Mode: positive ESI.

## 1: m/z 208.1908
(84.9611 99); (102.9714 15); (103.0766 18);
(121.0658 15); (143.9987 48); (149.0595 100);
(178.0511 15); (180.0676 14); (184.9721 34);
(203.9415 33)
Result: Ion formula probably C10H26NO3+. The call may need more than this one scan. Much of the strong signal is not assigned to this ion. It comes off at 154 s.

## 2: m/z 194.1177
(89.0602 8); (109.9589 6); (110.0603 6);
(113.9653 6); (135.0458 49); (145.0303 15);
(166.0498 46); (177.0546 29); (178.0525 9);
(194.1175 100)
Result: The ion is C11H16NO2+. A better scan would help confirm this. Much of the strong signal is not assigned to this ion. It comes off at 161 s.

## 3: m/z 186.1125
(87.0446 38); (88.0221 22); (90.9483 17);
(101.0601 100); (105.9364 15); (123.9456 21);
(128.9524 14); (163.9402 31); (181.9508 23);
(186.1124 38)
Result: Ion formula probably C9H16NO3+. It comes off at 162 s.

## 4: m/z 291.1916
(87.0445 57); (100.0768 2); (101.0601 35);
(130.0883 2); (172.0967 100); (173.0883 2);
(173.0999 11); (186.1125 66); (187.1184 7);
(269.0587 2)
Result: Fragments with one fitting formula: 101.0601 C5H9O2+, 87.0445 C4H7O2+. No formula scored well. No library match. It comes off at 167 s.

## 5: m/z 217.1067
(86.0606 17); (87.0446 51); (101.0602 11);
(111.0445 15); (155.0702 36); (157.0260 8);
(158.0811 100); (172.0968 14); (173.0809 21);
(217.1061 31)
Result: The ion is C10H17O5+. A better scan would help confirm this. Estimated probability 0.97. It comes off at 170 s.
Peaks:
m/z 87.0446 C4H7O2+
m/z 101.0602 C5H9O2+
m/z 111.0445 C6H7O2+
m/z 155.0702 C8H11O3+ (loss of C2H6O2)
m/z 173.0809 C8H13O4+ (loss of C2H4O)
m/z 217.1061 C10H17O5+ (precursor)

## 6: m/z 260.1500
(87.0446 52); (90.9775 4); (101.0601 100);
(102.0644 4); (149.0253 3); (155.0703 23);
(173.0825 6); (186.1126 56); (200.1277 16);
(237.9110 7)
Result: Fragments with one fitting formula: 101.0601 C5H9O2+, 87.0446 C4H7O2+. Formula candidates: C12H22NO5+ 0.46. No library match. It comes off at 170 s.

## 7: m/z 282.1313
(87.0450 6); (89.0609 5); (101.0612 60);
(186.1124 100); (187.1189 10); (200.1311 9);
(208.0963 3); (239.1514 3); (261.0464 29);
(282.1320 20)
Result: Ion formula probably C12H21NNaO5+. This ion alone may not settle the call. Estimated probability 0.88. It comes off at 172 s.
Peaks:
m/z 87.0450 C4H7O2+
m/z 89.0609 C4H9O2+
m/z 186.1124 C9H16NO3+ (loss of C3H5NaO2)
m/z 282.1320 C12H21NNaO5+ (precursor)

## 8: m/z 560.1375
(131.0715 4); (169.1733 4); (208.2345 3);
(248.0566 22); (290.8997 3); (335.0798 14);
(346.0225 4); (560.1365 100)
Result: Ion formula probably C24H27NNaO13+. It comes off at 174 s.

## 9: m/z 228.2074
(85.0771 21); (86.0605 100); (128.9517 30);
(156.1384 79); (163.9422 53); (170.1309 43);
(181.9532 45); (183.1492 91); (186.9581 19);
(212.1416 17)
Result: Ion formula probably C12H26N3O+. A better scan would help confirm this. Estimated probability 0.84. It comes off at 177 s.
Peaks:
m/z 85.0771 C4H9N2+
m/z 86.0605 C4H8NO+
m/z 156.1384 C9H18NO+ (loss of C3H8N2)
m/z 183.1492 C10H19N2O+ (loss of C2H7N)

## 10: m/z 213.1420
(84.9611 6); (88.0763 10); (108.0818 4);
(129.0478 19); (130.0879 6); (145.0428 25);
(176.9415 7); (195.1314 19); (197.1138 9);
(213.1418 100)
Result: Losses from the precursor: H2O to 195.1314. Fragments with one fitting formula: 108.0818 C7H10N+. No formula scored well. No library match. It comes off at 184 s.

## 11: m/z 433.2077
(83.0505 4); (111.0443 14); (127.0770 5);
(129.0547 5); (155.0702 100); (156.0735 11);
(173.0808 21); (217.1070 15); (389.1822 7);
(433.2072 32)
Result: Tentatively 1,4,7,14,17,20-hexaoxacyclohexacosane-8,13,21,26-tetrone, O=C1CCCCC(=O)OCCOCCOC(=O)CCCCC(=O)OCCOCCO1 (C20H32O10, [M+H]+). Class: Carboxylic acids and derivatives. Estimated probability 0.67. It comes off at 184 s.
Peaks:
m/z 111.0443 C6H7O2+
m/z 129.0547 C6H9O3+
m/z 155.0702 C8H11O3+
m/z 173.0808 C8H13O4+
m/z 217.1070 C10H17O5+
m/z 389.1822 C18H29O9+ (loss of C2H4O)
m/z 433.2072 C20H33O10+ (precursor)
Structure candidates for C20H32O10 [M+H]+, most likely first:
1,4,7,14,17,20-hexaoxacyclohexacosane-8,13,21,26-tetrone, O=C1CCCCC(=O)OCCOCCOC(=O)CCCCC(=O)OCCOCCO1 0.67
not listed 0.33

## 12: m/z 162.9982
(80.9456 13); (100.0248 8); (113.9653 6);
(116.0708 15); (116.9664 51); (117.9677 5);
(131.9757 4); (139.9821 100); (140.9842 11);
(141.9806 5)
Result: Reads as inorganic or metal-containing ion. Estimated probability 0.80. It comes off at 186 s.

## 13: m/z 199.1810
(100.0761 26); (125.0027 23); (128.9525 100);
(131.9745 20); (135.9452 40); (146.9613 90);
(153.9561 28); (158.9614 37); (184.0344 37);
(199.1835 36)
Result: Ion formula probably C11H23N2O+. The call may need more than this one scan. Much of the strong signal is not assigned to this ion. It comes off at 190 s.

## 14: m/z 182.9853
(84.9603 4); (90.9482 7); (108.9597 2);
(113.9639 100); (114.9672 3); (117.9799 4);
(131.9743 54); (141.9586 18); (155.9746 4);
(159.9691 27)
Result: Reads as inorganic or metal-containing ion. Estimated probability 0.80. It comes off at 192 s.

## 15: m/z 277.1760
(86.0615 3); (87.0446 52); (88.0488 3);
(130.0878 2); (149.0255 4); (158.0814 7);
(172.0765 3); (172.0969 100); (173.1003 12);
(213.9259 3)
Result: Ion formula probably C12H25N2O5+. Estimated probability 0.90. It comes off at 195 s.
Peaks:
m/z 87.0446 C4H7O2+
m/z 158.0814 C7H12NO3+
m/z 172.0969 C8H14NO3+

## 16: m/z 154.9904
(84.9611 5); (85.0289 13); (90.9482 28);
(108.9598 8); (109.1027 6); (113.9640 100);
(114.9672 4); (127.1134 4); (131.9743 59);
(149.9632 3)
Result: Reads as inorganic or metal-containing ion. Estimated probability 0.80. It comes off at 199 s.

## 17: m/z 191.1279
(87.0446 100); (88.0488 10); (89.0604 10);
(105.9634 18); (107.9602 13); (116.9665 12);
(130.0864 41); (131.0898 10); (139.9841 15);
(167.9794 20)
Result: C9H19O4+; most likely C9H18O4 as [M+H]+. No structure assigned. Much of the strong signal is not assigned to this ion. It comes off at 200 s.

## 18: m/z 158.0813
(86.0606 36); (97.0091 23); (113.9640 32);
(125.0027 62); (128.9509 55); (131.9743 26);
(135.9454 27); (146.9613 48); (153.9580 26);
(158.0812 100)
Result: The ion is C7H12NO3+. This ion alone may not settle the call. Much of the strong signal is not assigned to this ion. It comes off at 203 s.

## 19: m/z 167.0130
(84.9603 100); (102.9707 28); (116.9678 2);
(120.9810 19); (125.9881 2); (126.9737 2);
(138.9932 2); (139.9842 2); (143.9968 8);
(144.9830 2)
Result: Reads as inorganic or metal-containing ion. Estimated probability 0.80. It comes off at 204 s.

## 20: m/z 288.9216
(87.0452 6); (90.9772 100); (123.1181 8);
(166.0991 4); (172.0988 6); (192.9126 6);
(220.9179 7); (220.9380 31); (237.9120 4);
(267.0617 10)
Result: Reads as inorganic or metal-containing ion. Estimated probability 0.80. It comes off at 206 s.

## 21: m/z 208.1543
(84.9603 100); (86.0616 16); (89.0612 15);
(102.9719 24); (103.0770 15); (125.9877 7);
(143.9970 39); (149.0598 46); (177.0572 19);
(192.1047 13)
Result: Ion formula probably C9H22NO4+. This ion alone may not settle the call. Much of the strong signal is not assigned to this ion. It comes off at 207 s.

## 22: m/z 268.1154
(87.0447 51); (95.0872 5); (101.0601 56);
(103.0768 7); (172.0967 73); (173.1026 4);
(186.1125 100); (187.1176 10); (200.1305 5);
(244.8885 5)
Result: C11H19NNaO5+; most likely C11H19NO5 as [M+Na]+. No structure assigned. Class: Carboxylic acids and derivatives. This ion alone may not settle the call. Estimated probability 0.85. It comes off at 209 s.
Peaks:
m/z 87.0447 C4H7O2+
m/z 101.0601 C5H9O2+
m/z 172.0967 C8H14NO3+ (loss of C3H5NaO2)
m/z 186.1125 C9H16NO3+ (loss of C2H3NaO2)

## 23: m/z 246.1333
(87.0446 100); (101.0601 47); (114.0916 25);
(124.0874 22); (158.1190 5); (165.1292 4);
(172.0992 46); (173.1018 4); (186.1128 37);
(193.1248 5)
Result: C11H20NO5+; most likely C11H19NO5 as [M+H]+. No structure assigned. Class: Carboxylic acids and derivatives. Estimated probability 0.90. It comes off at 212 s.
Peaks:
m/z 87.0446 C4H7O2+
m/z 101.0601 C5H9O2+
m/z 114.0916 C6H12NO+
m/z 158.1190 C8H16NO2+ (loss of C3H4O3)
m/z 186.1128 C9H16NO3+ (loss of C2H4O2)
Structure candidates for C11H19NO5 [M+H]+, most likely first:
CCC(=O)OCCN(CCOC(C)=O)C(C)=O (in silico) 0.14
CCC(=O)N(CCOC(C)=O)CCOC(C)=O (in silico) 0.05
not listed 0.81

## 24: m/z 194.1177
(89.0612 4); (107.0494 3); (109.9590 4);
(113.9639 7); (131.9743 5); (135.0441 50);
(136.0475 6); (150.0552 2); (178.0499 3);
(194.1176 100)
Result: Ion formula probably C11H16NO2+. Estimated probability 0.79. It comes off at 216 s.
Peaks:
m/z 107.0494 C7H7O+ (loss of C4H9NO)
m/z 135.0441 C8H7O2+ (loss of C3H9N)
m/z 150.0552 C8H8NO2+ (loss of C3H8)
m/z 194.1176 C11H16NO2+ (precursor)

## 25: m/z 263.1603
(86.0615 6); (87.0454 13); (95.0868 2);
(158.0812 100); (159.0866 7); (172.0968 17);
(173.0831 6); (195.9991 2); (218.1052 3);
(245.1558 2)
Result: Ion formula probably C11H23N2O5+. A better scan would help confirm this. Estimated probability 0.81. It comes off at 216 s.
Peaks:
m/z 158.0812 C7H12NO3+
m/z 172.0968 C8H14NO3+ (loss of C3H9NO2)

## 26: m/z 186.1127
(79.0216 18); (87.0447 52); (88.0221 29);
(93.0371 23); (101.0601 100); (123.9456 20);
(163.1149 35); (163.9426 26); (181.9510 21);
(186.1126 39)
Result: Ion formula probably C9H16NO3+. Much of the strong signal is not assigned to this ion. It comes off at 217 s.

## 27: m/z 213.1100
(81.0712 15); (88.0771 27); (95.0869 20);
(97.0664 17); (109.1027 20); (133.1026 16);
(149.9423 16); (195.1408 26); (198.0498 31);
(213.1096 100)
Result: Ion formula probably C9H18NaO4+. This ion alone may not settle the call. Much of the strong signal is not assigned to this ion. It comes off at 219 s.

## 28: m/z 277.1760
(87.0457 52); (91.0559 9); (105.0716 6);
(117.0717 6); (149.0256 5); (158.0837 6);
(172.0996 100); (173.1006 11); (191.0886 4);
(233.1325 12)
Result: Ion formula probably C12H25N2O5+. A better scan would help confirm this. Estimated probability 0.88. It comes off at 223 s.
Peaks:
m/z 172.0996 C11H12N2+•

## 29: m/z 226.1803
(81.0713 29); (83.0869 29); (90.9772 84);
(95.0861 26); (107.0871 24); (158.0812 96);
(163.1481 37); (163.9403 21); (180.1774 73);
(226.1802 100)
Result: The ion is C13H24NO2+. A better scan would help confirm this. It comes off at 225 s.

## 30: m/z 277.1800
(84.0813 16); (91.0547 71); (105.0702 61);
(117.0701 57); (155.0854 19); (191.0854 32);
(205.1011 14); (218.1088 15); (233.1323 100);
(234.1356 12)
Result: Fragments with one fitting formula: 117.0701 C9H9+, 105.0702 C8H9+, 91.0547 C7H7+, 84.0813 C5H10N+. Often a marker: 91.0547 (benzyl or tropylium), 84.0813 (lysine or pipecolate immonium); isomers are possible. No formula scored well. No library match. It comes off at 229 s.

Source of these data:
Source: Zea mays
MS platform: Q-Exactive
Sample metadata: method: Q-Exactive LC-MS/MS
Data set: 3D-Maize I
MassIVE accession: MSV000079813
